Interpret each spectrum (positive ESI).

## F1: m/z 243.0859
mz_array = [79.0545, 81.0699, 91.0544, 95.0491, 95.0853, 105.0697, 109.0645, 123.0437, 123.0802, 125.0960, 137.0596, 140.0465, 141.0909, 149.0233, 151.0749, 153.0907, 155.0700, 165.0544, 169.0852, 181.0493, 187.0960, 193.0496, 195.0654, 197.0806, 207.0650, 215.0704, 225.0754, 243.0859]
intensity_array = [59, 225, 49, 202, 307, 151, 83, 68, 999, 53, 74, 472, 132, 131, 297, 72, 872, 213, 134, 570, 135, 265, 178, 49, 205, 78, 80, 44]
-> [M+H]+ of C11H14O6; best candidate, uncertain: 2,3-dihydroxy-1-(4-hydroxy-3,5-dimethoxyphenyl)propan-1-one, COc1cc(C(=O)C(O)CO)cc(OC)c1O. Estimated probability 0.56. Eluted at 149 s.
Chance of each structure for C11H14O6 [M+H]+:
2,3-dihydroxy-1-(4-hydroxy-3,5-dimethoxyphenyl)propan-1-one, COc1cc(C(=O)C(O)CO)cc(OC)c1O 0.56
methyl 2-hydroxy-2-(4-hydroxy-3,5-dimethoxyphenyl)acetate, COC(=O)C(O)c1cc(OC)c(O)c(OC)c1 0.03
none of these 0.41
Peaks:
79.0545 C6H7+
81.0699 C6H9+
91.0544 C7H7+
95.0491 C6H7O+
95.0853 C7H11+
105.0697 C8H9+
109.0645 C7H9O+
123.0437 C7H7O2+
123.0802 C8H11O+
125.0960 C8H13O+
137.0596 C8H9O2+
140.0465 C7H8O3+•
141.0909 C8H13O2+
149.0233 C8H5O3+
151.0749 C9H11O2+
153.0907 C9H13O2+
155.0700 C8H11O3+
165.0544 C9H9O3+
169.0852 C9H13O3+
181.0493 C9H9O4+
187.0960 C9H15O4+
193.0496 C10H9O4+
195.0654 C10H11O4+
197.0806 C10H13O4+
207.0650 C11H11O4+
225.0754 C11H13O5+
243.0859 C11H15O6+ (precursor)

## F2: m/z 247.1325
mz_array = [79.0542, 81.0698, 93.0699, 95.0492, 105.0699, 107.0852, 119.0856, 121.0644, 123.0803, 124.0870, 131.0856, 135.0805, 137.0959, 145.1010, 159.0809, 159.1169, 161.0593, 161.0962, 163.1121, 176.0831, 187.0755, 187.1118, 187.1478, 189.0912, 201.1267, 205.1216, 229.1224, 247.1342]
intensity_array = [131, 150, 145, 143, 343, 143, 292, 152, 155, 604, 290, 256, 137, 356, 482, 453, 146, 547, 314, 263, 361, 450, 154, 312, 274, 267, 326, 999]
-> Losses from the precursor: H2O to 229.1224, C2H2O to 205.1216, CH2O2 to 201.1267, C2H4O2 to 187.1118. Small ions: 163.1121 C11H15O+, 159.1169 C12H15+, 145.1010 C11H13+, 137.0959 C9H13O+, 135.0805 C9H11O+, 131.0856 C10H11+, 124.0870 C6H10N3+, 123.0803 C8H11O+, 119.0856 C9H11+, 107.0852 C8H11+, 105.0699 C8H9+, 95.0492 C6H7O+, 93.0699 C7H9+, 81.0698 C6H9+, 79.0542 C6H7+. Formula: undetermined. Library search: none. Eluted at 217 s.

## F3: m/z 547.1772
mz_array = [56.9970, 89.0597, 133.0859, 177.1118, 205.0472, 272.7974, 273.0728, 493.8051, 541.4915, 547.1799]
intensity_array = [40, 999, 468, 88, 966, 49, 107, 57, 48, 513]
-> C25H32NaO12+; most likely C25H32O12 as [M+Na]+. No structure assigned. Estimated probability 0.88. Eluted at 176 s.
Chance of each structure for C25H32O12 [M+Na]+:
COc1cc(C2Oc3cc(CCCO)cc(OC4OC(CO)C(O)C(O)C4O)c3OC2CO)ccc1O 0.08
COc1cc(C2Oc3cc(CCCO)cc(O)c3OC2CO)ccc1OC1OC(CO)C(O)C(O)C1O 0.07
none of these 0.85
Peaks:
89.0597 C4H9O2+
133.0859 C6H13O3+
177.1118 C8H17O4+
205.0472 C9H10NaO4+
273.0728 C13H14NaO5+
547.1799 C25H32NaO12+ (precursor)

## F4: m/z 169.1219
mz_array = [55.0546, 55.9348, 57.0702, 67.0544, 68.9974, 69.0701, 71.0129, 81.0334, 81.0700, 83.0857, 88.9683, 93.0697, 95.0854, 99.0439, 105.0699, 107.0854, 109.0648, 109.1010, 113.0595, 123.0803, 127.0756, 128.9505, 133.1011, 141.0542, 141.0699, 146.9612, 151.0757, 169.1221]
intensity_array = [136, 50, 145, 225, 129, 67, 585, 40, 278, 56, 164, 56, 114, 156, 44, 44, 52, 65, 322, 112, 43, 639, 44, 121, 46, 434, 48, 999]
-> Ion formula C10H17O2+; adduct and structure open. Estimated probability 1.00. Eluted at 410 s.
Peaks:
55.0546 C4H7+
57.0702 C4H9+
67.0544 C5H7+
68.9974 C3HO2+
69.0701 C5H9+
71.0129 C3H3O2+
81.0334 C5H5O+
81.0700 C6H9+
83.0857 C6H11+
93.0697 C7H9+
95.0854 C7H11+
99.0439 C5H7O2+
105.0699 C8H9+
107.0854 C8H11+
109.0648 C7H9O+
109.1010 C8H13+
113.0595 C6H9O2+
123.0803 C8H11O+
127.0756 C7H11O2+
133.1011 C10H13+
169.1221 C10H17O2+ (precursor)

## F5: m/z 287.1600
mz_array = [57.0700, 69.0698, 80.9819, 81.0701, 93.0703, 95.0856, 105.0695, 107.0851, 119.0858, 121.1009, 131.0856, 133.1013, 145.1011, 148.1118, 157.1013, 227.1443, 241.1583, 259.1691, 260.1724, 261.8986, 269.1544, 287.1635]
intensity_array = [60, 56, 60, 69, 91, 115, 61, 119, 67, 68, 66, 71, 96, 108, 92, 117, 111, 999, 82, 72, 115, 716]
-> Small ions: 148.1118 C10H14N+, 145.1011 C11H13+, 133.1013 C10H13+, 131.0856 C10H11+, 121.1009 C9H13+, 119.0858 C9H11+, 107.0851 C8H11+, 105.0695 C8H9+, 95.0856 C7H11+, 93.0703 C7H9+, 81.0701 C6H9+, 69.0698 C5H9+, 57.0700 C4H9+. Formula: undetermined. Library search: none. Eluted at 382 s.

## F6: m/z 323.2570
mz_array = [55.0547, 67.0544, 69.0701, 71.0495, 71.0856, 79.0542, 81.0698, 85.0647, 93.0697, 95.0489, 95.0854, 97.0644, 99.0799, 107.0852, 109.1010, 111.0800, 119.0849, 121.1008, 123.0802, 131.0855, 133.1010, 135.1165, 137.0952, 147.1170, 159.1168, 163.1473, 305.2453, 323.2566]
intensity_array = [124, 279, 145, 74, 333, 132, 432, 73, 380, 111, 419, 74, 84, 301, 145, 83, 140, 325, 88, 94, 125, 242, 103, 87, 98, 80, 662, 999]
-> Ion formula C20H35O3+; adduct and structure open. Estimated probability 1.00. Eluted at 394 s.
Peaks:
55.0547 C4H7+
67.0544 C5H7+
69.0701 C5H9+
71.0495 C4H7O+
71.0856 C5H11+
79.0542 C6H7+
81.0698 C6H9+
85.0647 C5H9O+
93.0697 C7H9+
95.0489 C6H7O+
95.0854 C7H11+
97.0644 C6H9O+
99.0799 C6H11O+
107.0852 C8H11+
109.1010 C8H13+
111.0800 C7H11O+
119.0849 C9H11+
121.1008 C9H13+
123.0802 C8H11O+
131.0855 C10H11+
133.1010 C10H13+
135.1165 C10H15+
137.0952 C9H13O+
147.1170 C11H15+
159.1168 C12H15+
163.1473 C12H19+
323.2566 C20H35O3+ (precursor)

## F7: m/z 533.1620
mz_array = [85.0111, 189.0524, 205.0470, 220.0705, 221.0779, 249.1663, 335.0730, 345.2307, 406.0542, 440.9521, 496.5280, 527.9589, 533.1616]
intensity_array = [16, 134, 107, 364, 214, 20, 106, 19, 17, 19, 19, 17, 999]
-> C24H30NaO12+; most likely C24H30O12 as [M+Na]+. No structure assigned. Estimated probability 0.87. Eluted at 180 s.
Peaks:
189.0524 C9H10NaO3+
205.0470 C9H10NaO4+
220.0705 C10H13NaO4+•
221.0779 C10H14NaO4+
335.0730 C14H16NaO8+
533.1616 C24H30NaO12+ (precursor)

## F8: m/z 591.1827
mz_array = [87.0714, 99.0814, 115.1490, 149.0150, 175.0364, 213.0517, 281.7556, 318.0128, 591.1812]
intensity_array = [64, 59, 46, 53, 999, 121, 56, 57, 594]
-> Ranked ion formulas (unconfirmed): C25H36O14P+ 0.20. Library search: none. Eluted at 204 s.

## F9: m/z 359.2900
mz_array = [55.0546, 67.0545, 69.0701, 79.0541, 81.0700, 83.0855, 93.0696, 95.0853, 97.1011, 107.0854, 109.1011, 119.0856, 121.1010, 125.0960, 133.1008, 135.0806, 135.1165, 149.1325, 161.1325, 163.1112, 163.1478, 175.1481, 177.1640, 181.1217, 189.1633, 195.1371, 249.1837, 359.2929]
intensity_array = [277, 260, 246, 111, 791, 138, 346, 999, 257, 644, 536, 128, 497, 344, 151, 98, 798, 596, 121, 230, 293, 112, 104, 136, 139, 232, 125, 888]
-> Small ions: 163.1478 C12H19+, 149.1325 C11H17+, 135.1165 C10H15+, 135.0806 C9H11O+, 133.1008 C10H13+, 125.0960 C8H13O+, 121.1010 C9H13+, 119.0856 C9H11+, 109.1011 C8H13+, 107.0854 C8H11+, 97.1011 C7H13+, 95.0853 C7H11+, 93.0696 C7H9+, 83.0855 C6H11+, 81.0700 C6H9+, 79.0541 C6H7+, 69.0701 C5H9+, 67.0545 C5H7+, 55.0546 C4H7+. Formula: undetermined. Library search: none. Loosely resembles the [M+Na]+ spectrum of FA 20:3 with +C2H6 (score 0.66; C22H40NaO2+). Eluted at 402 s.

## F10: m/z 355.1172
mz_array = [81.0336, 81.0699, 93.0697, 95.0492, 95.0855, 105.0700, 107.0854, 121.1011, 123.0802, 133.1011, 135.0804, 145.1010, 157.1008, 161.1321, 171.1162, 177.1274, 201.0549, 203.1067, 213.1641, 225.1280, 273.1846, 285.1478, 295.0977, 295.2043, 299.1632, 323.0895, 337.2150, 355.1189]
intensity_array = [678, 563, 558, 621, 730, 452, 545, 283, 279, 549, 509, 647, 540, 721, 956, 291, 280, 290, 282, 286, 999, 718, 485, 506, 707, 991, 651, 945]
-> Tentative composition C20H19O6+. Estimated probability 0.57. Eluted at 274 s.
Peaks:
81.0336 C5H5O+
81.0699 C6H9+
93.0697 C7H9+
95.0492 C6H7O+
95.0855 C7H11+
105.0700 C8H9+
107.0854 C8H11+
121.1011 C9H13+
123.0802 C8H11O+
133.1011 C10H13+
135.0804 C9H11O+
145.1010 C11H13+
157.1008 C12H13+
171.1162 C13H15+
201.0549 C12H9O3+
203.1067 C13H15O2+
225.1280 C16H17O+
355.1189 C20H19O6+ (precursor)

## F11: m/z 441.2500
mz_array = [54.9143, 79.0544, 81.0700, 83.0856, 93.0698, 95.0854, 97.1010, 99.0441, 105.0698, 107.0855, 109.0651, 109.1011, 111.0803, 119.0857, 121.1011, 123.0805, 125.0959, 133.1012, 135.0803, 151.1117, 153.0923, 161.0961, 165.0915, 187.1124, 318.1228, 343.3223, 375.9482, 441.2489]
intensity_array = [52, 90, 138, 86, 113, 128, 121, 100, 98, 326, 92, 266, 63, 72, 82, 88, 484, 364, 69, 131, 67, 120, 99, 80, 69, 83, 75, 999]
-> Small ions: 165.0915 C10H13O2+, 151.1117 C10H15O+, 135.0803 C9H11O+, 133.1012 C10H13+, 125.0959 C8H13O+, 123.0805 C8H11O+, 121.1011 C9H13+, 119.0857 C9H11+, 111.0803 C7H11O+, 109.1011 C8H13+, 109.0651 C7H9O+, 107.0855 C8H11+, 105.0698 C8H9+, 99.0441 C5H7O2+, 97.1010 C7H13+, 95.0854 C7H11+, 93.0698 C7H9+, 83.0856 C6H11+, 81.0700 C6H9+, 79.0544 C6H7+. Formula: undetermined. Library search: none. Eluted at 268 s.

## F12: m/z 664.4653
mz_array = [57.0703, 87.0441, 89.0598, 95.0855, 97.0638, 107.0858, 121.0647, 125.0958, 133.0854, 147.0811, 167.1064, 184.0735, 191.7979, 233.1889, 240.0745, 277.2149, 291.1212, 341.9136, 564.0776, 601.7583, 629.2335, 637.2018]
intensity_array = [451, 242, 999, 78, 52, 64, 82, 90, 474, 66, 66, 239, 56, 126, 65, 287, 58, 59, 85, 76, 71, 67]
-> [M+NH4]+ of C34H62O11; best candidate, uncertain: Oxtoxynol-10, CC(C)(C)CC(C)(C)c1ccc(OCCOCCOCCOCCOCCOCCOCCOCCOCCOCCO)cc1. Estimated probability 0.53. Eluted at 385 s.
Chance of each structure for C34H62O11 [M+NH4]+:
Oxtoxynol-10, CC(C)(C)CC(C)(C)c1ccc(OCCOCCOCCOCCOCCOCCOCCOCCOCCOCCO)cc1 0.53
none of these 0.47
Peaks:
57.0703 C4H9+
87.0441 C4H7O2+
89.0598 C4H9O2+
95.0855 C7H11+
97.0638 C6H9O+
107.0858 C8H11+
121.0647 C8H9O+
125.0958 C8H13O+
133.0854 C6H13O3+
147.0811 C10H11O+
167.1064 C10H15O2+
184.0735 C9H12O4+•
233.1889 C16H25O+
277.2149 C18H29O2+
291.1212 C16H19O5+

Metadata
Source: Homo sapiens
Acquired on: Q Exactive
Study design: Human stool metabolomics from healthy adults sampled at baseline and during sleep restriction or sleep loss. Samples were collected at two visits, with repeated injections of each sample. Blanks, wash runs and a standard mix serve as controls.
Sample: treatment: sleep restriction/sleep loss; time: visit 1; method: C18 reverse phase, positive mode, Q Exactive; material: stool; extract: ethanol-water (9:1)
Title: ONR Primary - Stool
